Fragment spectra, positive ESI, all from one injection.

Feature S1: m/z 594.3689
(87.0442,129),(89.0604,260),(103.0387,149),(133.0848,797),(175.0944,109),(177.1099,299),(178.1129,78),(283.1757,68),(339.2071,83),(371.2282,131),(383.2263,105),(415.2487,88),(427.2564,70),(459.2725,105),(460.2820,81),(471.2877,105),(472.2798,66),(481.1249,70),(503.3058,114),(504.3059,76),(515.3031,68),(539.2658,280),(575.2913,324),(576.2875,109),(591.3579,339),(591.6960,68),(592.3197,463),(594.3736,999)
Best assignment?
Losses from the precursor: C3H9NO2 to 503.3058. Fragments with one fitting formula: 103.0387 C4H7O3+, 89.0604 C4H9O2+, 87.0442 C4H7O2+. Possible markers: 89.0604 (polyethylene glycol unit). Observed at 3.1 min.

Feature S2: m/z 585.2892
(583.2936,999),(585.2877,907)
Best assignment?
Ion formula probably C24H50KO13+. This ion alone may not settle the call. Observed at 3.1 min.

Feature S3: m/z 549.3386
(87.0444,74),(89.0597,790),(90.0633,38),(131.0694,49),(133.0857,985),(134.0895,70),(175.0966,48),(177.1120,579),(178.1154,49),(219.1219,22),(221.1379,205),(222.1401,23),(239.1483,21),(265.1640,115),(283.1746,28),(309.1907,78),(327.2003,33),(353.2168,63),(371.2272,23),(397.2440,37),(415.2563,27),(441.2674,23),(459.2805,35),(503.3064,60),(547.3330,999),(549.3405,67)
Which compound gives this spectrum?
Fragments with one fitting formula: 89.0597 C4H9O2+, 87.0444 C4H7O2+. Possible markers: 89.0597 (polyethylene glycol unit). Observed at 3.1 min.

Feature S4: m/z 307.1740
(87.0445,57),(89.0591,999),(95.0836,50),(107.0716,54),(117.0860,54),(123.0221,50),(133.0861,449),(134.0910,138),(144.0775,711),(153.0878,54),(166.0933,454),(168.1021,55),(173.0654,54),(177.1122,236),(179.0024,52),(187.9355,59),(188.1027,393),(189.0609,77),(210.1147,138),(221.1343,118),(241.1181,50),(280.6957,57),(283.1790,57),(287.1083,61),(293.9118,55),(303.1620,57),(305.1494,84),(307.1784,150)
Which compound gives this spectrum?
Fragments with one fitting formula: 89.0591 C4H9O2+, 87.0445 C4H7O2+. Possible markers: 89.0591 (polyethylene glycol unit). Observed at 3.1 min.

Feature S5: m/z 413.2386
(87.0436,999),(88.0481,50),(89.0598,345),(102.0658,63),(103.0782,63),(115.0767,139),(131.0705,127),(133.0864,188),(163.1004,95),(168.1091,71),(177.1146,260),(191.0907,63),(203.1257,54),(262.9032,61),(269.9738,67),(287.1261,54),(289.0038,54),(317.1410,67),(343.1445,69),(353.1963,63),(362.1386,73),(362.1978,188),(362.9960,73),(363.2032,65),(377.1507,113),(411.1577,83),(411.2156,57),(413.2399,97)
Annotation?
Ion formula probably C18H37O10+. Estimated probability 0.59. Observed at 3.1 min.
Peak formulas, by exact mass: 87.0436: C4H7O2+; 89.0598: C4H9O2+; 131.0705: C6H11O3+; 191.0907: C8H15O5+; 413.2399: C18H37O10+ precursor

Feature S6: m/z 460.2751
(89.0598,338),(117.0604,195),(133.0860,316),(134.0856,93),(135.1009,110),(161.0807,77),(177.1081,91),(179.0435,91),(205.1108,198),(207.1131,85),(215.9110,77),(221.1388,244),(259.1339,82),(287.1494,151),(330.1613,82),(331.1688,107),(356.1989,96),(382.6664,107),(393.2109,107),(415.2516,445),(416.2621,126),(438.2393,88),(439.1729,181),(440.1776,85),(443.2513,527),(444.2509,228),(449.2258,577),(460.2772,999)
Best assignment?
Ion formula probably C19H42NO11+. A better scan would help confirm this. Observed at 3.1 min.

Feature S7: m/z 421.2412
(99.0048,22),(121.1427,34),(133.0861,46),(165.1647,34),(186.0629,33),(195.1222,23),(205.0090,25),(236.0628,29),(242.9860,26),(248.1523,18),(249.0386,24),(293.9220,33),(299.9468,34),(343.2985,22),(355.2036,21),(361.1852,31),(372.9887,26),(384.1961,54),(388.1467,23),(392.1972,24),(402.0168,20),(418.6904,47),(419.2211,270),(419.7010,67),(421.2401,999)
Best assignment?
Ion formula probably C18H38NaO9+. This ion alone may not settle the call. Observed at 3.1 min.

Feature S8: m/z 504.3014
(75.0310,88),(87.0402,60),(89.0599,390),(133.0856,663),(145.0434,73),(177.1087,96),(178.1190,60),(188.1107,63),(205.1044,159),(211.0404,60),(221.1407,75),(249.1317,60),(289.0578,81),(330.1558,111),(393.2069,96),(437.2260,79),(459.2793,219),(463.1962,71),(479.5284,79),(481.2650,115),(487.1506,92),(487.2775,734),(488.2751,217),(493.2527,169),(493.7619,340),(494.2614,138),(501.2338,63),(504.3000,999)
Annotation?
Ion formula probably C21H46NO12+. A better scan would help confirm this. Observed at 3.2 min.

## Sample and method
Organism or sample type: Homo sapiens
Acquired on: maXis
Study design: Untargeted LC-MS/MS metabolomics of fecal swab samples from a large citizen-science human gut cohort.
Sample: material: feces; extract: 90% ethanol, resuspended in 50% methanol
Title: AmericanGut3K dataset
